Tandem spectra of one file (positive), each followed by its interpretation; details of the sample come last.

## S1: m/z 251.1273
strong (>30%): 209.117 [C12H17O3+ (C2H2O lost)] 153.053 [C8H9O3+ (C6H10O lost)] 139.039 [C7H7O3+] 135.043 [C8H7O2+]
medium (5-30%): 210.122 121.028 [C7H5O2+]
weak (<5%): 154.055 140.042 111.044 85.064
Assignment: C14H19O4+; most likely C14H18O4 as [M+H]+. No structure assigned. Confidence 0.79. Eluted at 323 s.

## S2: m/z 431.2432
strong (>30%): 255.211 [C19H27+] 161.131 [C12H17+] 145.100 [C11H13+]
medium (5-30%): 431.243 [C25H35O6+ precursor] 256.213 199.147 [C15H19+] 173.130 159.117 [C12H15+] 147.116 [C11H15+] 133.099
Assignment: [M+H-2H2O]+ of C25H38O8; probably Androsterone glucuronide, CC12CCC3C(CCC4CC(OC5OC(C(=O)O)C(O)C(O)C5O)CCC43C)C1CCC2=O or a near isomer. Likely class: Steroids and steroid derivatives. Confidence 0.82. Eluted at 288 s.
Structure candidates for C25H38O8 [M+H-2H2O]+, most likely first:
  0.82 Androsterone glucuronide, CC12CCC3C(CCC4CC(OC5OC(C(=O)O)C(O)C(O)C5O)CCC43C)C1CCC2=O
  0.06 5alpha-dihydrotestosterone 17-O-(beta-glucuronate), CC12CCC(=O)CC1CCC1C2CCC2(C)C(OC3OC(C(=O)O)C(O)C(O)C3O)CCC12
  0.12 none of these

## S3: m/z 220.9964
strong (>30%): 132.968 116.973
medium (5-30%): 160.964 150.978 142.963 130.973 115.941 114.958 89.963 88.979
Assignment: Likely inorganic or metal-containing ion. Confidence 0.80. Eluted at 739 s.

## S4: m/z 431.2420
strong (>30%): 255.210 [C19H27+] 161.132 [C12H17+] 145.100 [C11H13+]
medium (5-30%): 431.241 [C25H35O6+ precursor] 256.214 159.117 [C12H15+] 147.116 [C11H15+] 133.100 [C10H13+] 121.101 [C9H13+] 119.085 [C9H11+]
Assignment: [M+H-2H2O]+ of C25H38O8; probably Androsterone glucuronide, CC12CCC3C(CCC4CC(OC5OC(C(=O)O)C(O)C(O)C5O)CCC43C)C1CCC2=O or a near isomer. Likely class: Steroids and steroid derivatives. Confidence 0.81. Eluted at 288 s.
Structure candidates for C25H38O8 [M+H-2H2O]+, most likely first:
  0.81 Androsterone glucuronide, CC12CCC3C(CCC4CC(OC5OC(C(=O)O)C(O)C(O)C5O)CCC43C)C1CCC2=O
  0.06 5alpha-dihydrotestosterone 17-O-(beta-glucuronate), CC12CCC(=O)CC1CCC1C2CCC2(C)C(OC3OC(C(=O)O)C(O)C(O)C3O)CCC12
  0.13 none of these

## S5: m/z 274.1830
strong (>30%): 169.104 [C10H17S+] 161.132 [C12H17+] 137.132 [C10H17+] 135.116 [C10H15+] 119.084 95.085 [C7H11+] 81.070 [C6H9+]
medium (5-30%): 133.100 [C10H13+] 105.069 [C8H9+] 93.070 [C7H9+]
Assignment: Ion formula probably C14H28NO2S+. Confidence 0.76. Eluted at 280 s.

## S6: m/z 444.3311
strong (>30%): 442.252 315.182 277.215 234.197 [C16H26O+•] 233.188 [C16H25O+] 165.091 133.084 121.098 121.065 [C8H9O+] 89.059
Assignment: The ion is C24H46NO6+. Confidence 0.99. Eluted at 628 s.

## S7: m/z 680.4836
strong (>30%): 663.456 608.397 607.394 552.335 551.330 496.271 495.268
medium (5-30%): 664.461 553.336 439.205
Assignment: Ion formula probably C42H67NO4P+. Eluted at 656 s.

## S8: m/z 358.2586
strong (>30%): 358.258 [C19H36NO5+ precursor] 155.142 [C10H19O+] 137.132 [C10H17+] 95.085 [C7H11+] 81.069 [C6H9+]
medium (5-30%): 299.186 156.146 144.101 [C7H14NO2+] 138.136 85.028 [C4H5O2+]
Assignment: A weak lead: CAR 12:1;O, C19H35NO5, [M+H]+. Confidence 0.60. Eluted at 274 s.

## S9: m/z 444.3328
strong (>30%): 444.339 315.178 [C16H27O6+] 181.083 165.089 [C10H13O2+] 123.040 121.064 [C8H9O+]
medium (5-30%): 277.216 255.119 179.066 89.058
Assignment: [M+NH4]+ of C24H42O6; best candidate, uncertain: CC(C)(C)CC(C)(C)c1ccc(OCCOCCOCCOCCOCCO)cc1. Confidence 0.58. Eluted at 597 s.
Structure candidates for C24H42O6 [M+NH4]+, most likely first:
  0.58 CC(C)(C)CC(C)(C)c1ccc(OCCOCCOCCOCCOCCO)cc1
  0.42 none of these

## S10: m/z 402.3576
strong (>30%): 283.263 [C18H35O2+]
medium (5-30%): 402.363 284.266
weak (<5%): 121.065
Assignment: [M]+ of C23H48NO4; probably 2-hexadecanoyloxyethyl-bis(2-hydroxyethyl)-methylazanium, CCCCCCCCCCCCCCCC(=O)OCC[N+](C)(CCO)CCO or a near isomer. Confidence 0.70. Eluted at 408 s.
Structure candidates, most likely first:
  0.70 2-hexadecanoyloxyethyl-bis(2-hydroxyethyl)-methylazanium, CCCCCCCCCCCCCCCC(=O)OCC[N+](C)(CCO)CCO as [M]+
  0.03 2-[2-[2-(methylamino)ethoxy]ethoxy]ethyl hexadecanoate, CCCCCCCCCCCCCCCC(=O)OCCOCCOCCNC as [M+H]+
  0.27 none of these

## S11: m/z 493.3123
strong (>30%): 493.313 [C26H46NaO7+ precursor]
medium (5-30%): 251.085 209.079 [C11H13O4+] 197.077 [C8H14NaO4+] 177.089 [C9H14NaO2+]
Assignment: Ion formula probably C26H46NaO7+. This scan alone may not settle the call. Confidence 0.63. Eluted at 713 s.

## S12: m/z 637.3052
strong (>30%): 582.245 581.243 [C29H43O8P2+ (C4H8 lost)] 525.180 [C25H35O8P2+] 393.086 [C15H23O8P2+] 337.024
medium (5-30%): 637.305 [C33H51O8P2+ precursor] 583.250 526.182 469.115 [C21H27O8P2+] 147.117 [C11H15+]
Assignment: Ion formula probably C33H51O8P2+. Confidence 0.58. Eluted at 489 s.
Structure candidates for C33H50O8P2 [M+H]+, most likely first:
  0.47 CC(C)(C)c1ccc(OP2(=O)OCC3(CO2)COP(=O)(Oc2ccc(C(C)(C)C)cc2C(C)(C)C)OC3)c(C(C)(C)C)c1
  0.53 none of these

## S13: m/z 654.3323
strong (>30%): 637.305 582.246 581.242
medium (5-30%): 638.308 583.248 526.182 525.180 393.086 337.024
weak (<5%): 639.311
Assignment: Precursor loses NH3 to 637.305. Tentative formulas, best first: C42H44N3O4+ 0.41; C30H56NO10S2+ 0.34. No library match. Eluted at 488 s.

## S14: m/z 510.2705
strong (>30%): 299.200 [C20H27O2+] 141.018 [C6H5O4+]
medium (5-30%): 337.237 [C20H33O4+] 300.205 299.236 [C21H31O+] 282.196 281.190 [C20H25O+] 177.039 [C6H9O6+] 159.029 [C6H7O5+] 142.021
Assignment: C26H40NO9+; most likely C26H36O9 as [M+NH4]+. No structure assigned. Confidence 0.72. Eluted at 295 s.

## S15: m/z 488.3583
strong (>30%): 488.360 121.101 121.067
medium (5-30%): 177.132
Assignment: Ion formula probably C26H50NO7+. This scan alone may not settle the call. Eluted at 627 s.

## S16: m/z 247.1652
strong (>30%): 124.087 [C6H10N3+]
medium (5-30%): 165.111 148.085 125.085 107.059 [C6H7N2+]
weak (<5%): 149.090
Assignment: Ion formula probably C12H19N6+. Confidence 0.74. Eluted at 725 s.

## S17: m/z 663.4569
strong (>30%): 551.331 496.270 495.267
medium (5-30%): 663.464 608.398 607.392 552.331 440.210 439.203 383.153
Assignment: The ion is C42H64O4P+. Eluted at 656 s.

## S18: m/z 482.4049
strong (>30%): 283.175 [C12H27O7+] 177.112 133.084 89.059
medium (5-30%): 284.181 239.147 [C10H23O6+] 195.121 [C8H19O5+] 90.063
weak (<5%): 151.098
Assignment: C25H56NO7+; most likely C25H52O7 as [M+NH4]+. No structure assigned. Likely class: Organooxygen compounds. Confidence 0.88. Eluted at 448 s.
Structure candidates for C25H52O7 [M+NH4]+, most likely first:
  0.24 CCCCCCCCCCCCCOCCOCCOCCOCCOCCOCCO
  0.08 CCCCCCCCCCCC(C)OCCOCCOCCOCCOCCOCCO (in silico)
  0.68 none of these

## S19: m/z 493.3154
strong (>30%): 493.314 [C26H46NaO7+ precursor]
medium (5-30%): 491.325 491.219 407.283 279.195 [C17H27O3+] 197.079 [C10H13O4+] 195.098 [C9H16NaO3+] 179.068 [C10H11O3+] 89.060
weak (<5%): 345.165
Assignment: Ion formula probably C26H46NaO7+. This scan alone may not settle the call. Confidence 0.51. Eluted at 701 s.

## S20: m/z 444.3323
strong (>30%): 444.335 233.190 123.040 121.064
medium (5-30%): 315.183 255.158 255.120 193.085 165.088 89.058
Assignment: The ion is C24H46NO6+. This scan alone may not settle the call. Eluted at 593 s.

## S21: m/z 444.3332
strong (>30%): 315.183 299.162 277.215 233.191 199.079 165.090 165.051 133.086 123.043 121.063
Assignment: The ion is C24H46NO6+. This scan alone may not settle the call. Eluted at 661 s.

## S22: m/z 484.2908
strong (>30%): 273.222 255.210 [C19H27+]
medium (5-30%): 256.214 215.178 [C16H23+] 173.132 [C13H17+] 161.129 159.113 147.116 [C11H15+] 145.101 [C11H13+] 141.018 [C6H5O4+]
Assignment: [M+NH4]+ of C25H38O8; probably Androsterone glucuronide, CC12CCC3C(CCC4CC(OC5OC(C(=O)O)C(O)C(O)C5O)CCC43C)C1CCC2=O or a near isomer. Likely class: Steroids and steroid derivatives. Confidence 0.73. Eluted at 287 s.
Structure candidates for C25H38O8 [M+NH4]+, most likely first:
  0.73 Androsterone glucuronide, CC12CCC3C(CCC4CC(OC5OC(C(=O)O)C(O)C(O)C5O)CCC43C)C1CCC2=O
  0.05 5alpha-dihydrotestosterone 17-O-(beta-glucuronate), CC12CCC(=O)CC1CCC1C2CCC2(C)C(OC3OC(C(=O)O)C(O)C(O)C3O)CCC12
  0.22 none of these

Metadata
Species: Homo sapiens
MS platform: maXis
Study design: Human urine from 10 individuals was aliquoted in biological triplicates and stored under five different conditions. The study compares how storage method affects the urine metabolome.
Sample metadata: material: urine; treatment: flash freeze
Dataset: Urine Storage Study 5.16.22
